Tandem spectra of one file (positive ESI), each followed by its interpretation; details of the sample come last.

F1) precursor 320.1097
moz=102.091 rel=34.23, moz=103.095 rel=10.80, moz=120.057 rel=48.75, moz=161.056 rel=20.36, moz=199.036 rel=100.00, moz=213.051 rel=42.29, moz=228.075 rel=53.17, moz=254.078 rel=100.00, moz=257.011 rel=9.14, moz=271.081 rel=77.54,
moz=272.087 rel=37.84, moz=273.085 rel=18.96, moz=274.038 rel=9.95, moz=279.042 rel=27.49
C14H19NNaO6+; most likely C14H19NO6 as [M+Na]+. No structure assigned. A better scan would help confirm this. (p = 0.75). tR 2.1 min.
Assigned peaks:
  m/z 228.075 C12H13NaO3+•
  m/z 213.051 C11H10NaO3+
  m/z 199.036 C10H8NaO3+
  m/z 161.056 C8H10NaO2+
  m/z 120.057 C8H8O+•
  m/z 102.091 C5H12NO+

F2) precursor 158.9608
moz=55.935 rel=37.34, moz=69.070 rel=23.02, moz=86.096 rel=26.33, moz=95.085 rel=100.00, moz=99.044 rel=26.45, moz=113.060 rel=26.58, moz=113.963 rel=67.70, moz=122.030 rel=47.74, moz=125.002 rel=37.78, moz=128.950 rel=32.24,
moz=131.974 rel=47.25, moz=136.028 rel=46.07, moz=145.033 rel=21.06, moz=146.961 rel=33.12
Probably not a sample metabolite as such: iron adduct ion, FeC3H5NO3+. (p = 0.96). tR 2.1 min.

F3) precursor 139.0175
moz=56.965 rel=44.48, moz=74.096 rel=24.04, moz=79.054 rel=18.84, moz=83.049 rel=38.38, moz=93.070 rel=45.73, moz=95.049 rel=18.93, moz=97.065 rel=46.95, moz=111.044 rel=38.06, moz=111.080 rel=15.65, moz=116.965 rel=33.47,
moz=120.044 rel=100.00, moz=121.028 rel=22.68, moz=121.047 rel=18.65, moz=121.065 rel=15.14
Not annotated. tR 2.2 min.

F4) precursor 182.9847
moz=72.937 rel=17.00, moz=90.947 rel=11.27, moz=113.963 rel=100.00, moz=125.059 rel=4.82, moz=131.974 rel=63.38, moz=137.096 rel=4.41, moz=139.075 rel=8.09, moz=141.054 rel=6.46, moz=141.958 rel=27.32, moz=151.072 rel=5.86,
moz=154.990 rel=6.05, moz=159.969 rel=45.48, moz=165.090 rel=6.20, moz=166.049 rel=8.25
Likely inorganic or metal-containing ion. (p = 0.80). tR 2.2 min.

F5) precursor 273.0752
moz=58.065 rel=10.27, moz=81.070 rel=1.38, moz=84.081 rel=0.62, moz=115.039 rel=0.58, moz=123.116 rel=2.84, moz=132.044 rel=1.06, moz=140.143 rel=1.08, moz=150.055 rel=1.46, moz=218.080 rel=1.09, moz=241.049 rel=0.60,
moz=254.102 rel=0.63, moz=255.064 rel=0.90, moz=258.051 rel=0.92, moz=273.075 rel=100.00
Tentative composition C15H13O5+. A better scan would help confirm this. tR 2.2 min.

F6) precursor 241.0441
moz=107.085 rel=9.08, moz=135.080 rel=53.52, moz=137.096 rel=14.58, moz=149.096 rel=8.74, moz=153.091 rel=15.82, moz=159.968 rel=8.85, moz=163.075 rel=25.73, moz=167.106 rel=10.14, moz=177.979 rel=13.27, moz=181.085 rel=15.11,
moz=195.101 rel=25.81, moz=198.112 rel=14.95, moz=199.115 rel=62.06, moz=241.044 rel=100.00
Unassigned. tR 2.2 min.

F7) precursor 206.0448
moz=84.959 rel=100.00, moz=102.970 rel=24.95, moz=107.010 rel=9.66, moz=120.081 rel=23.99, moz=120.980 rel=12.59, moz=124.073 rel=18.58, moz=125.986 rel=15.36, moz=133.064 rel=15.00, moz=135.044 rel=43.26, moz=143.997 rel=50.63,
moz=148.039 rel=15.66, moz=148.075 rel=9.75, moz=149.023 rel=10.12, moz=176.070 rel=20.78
Probably not a sample metabolite as such: calcium adduct ion, CaC5H11N4ONa+. (p = 0.51). tR 2.2 min.

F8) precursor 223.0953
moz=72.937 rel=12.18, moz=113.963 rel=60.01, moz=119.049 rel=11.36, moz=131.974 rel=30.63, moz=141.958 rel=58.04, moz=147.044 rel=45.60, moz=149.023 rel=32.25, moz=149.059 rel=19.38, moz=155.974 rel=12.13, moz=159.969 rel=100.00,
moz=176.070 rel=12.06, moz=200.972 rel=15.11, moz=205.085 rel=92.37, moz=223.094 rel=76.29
Neutral losses: H2O to 205.085. tR 2.2 min.

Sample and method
Organism: Alternaria
Instrument: Q Exactive
Study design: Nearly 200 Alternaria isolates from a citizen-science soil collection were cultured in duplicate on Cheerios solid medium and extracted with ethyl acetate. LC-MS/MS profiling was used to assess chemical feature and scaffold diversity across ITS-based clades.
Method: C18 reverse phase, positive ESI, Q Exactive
Extract: ethyl acetate
Material: fungal culture extract
Time: 3 weeks
Study: Chemical and Genetic Fungal Diversity
Tags: LCMS, ALTERNARIA
Accession: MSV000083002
